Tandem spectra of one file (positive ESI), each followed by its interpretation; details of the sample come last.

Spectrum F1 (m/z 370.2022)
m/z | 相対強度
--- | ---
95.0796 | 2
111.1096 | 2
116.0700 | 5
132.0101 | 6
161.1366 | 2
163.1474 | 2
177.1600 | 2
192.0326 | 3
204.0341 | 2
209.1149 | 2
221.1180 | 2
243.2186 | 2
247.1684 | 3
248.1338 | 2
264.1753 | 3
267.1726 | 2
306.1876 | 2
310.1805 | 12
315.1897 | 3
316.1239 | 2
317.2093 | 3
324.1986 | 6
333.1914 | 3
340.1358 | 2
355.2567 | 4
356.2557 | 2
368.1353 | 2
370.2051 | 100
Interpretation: Losses from the precursor: C2H4O2 to 310.1805, CH2O2 + H2O to 306.1876. Low-mass fragments fit 163.1474 C12H19+, 116.0700 C5H10NO2+. It comes off at 210 s.

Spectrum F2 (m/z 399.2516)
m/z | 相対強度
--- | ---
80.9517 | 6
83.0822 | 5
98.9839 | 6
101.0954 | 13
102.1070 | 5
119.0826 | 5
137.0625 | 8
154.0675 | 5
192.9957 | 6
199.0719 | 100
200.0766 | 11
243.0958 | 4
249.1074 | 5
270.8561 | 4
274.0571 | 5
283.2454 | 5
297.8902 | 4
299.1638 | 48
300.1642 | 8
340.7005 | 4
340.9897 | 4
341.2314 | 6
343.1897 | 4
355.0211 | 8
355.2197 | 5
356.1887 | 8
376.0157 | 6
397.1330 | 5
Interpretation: Tentatively Tri(butoxyethyl)phosphate, CCCCOCCOP(=O)(OCCOCCCC)OCCOCCCC (C18H39O7P, [M+H]+). Another ion of the same compound would help confirm this. Confidence 0.53. It comes off at 301 s.
Assigned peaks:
m/z 343.1897 C14H32O7P+ (C4H8 lost)
m/z 199.0719 C6H16O5P+
m/z 101.0954 C6H13O+
m/z 98.9839 H4O4P+

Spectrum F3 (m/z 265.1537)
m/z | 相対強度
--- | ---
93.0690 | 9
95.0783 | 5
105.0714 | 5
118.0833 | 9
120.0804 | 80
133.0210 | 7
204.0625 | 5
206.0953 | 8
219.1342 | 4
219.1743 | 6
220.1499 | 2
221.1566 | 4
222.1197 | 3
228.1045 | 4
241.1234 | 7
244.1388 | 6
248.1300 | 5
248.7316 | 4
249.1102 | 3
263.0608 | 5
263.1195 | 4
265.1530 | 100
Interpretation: Likely Phenylalanylvaline, CC(C)C(NC(=O)C(N)Cc1ccccc1)C(=O)O or a close isomer (C14H20N2O3, [M+H]+). A better scan would help confirm this. Confidence 0.74. It comes off at 89 s.
Assigned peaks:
m/z 265.1530 C14H21N2O3+ (precursor)
m/z 120.0804 C8H10N+
m/z 93.0690 C7H9+
Possible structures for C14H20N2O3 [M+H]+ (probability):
Phenylalanylvaline, CC(C)C(NC(=O)C(N)Cc1ccccc1)C(=O)O (0.74)
not listed (0.26)

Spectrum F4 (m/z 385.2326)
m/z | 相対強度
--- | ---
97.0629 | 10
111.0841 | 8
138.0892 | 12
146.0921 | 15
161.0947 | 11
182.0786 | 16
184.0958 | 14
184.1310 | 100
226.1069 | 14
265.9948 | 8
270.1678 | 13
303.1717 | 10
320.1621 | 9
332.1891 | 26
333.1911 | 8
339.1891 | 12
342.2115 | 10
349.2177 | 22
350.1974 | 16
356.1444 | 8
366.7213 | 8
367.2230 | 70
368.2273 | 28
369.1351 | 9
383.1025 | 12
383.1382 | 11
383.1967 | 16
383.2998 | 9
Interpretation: Losses from the precursor: H2O to 367.2230, C2H6O to 339.1891. It comes off at 164 s.

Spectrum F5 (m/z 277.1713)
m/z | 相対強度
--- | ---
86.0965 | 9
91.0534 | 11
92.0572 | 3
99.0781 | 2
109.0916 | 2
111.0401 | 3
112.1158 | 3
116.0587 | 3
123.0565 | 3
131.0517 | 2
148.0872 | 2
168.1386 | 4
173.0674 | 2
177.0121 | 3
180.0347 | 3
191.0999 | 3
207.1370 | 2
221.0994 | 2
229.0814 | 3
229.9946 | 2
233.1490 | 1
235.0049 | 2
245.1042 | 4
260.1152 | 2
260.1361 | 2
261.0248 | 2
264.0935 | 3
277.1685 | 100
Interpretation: Low-mass fragments fit 168.1386 C10H18NO+, 86.0965 C5H12N+. Often a marker: 86.0965 (leucine or isoleucine immonium); isomers are possible. It comes off at 180 s.
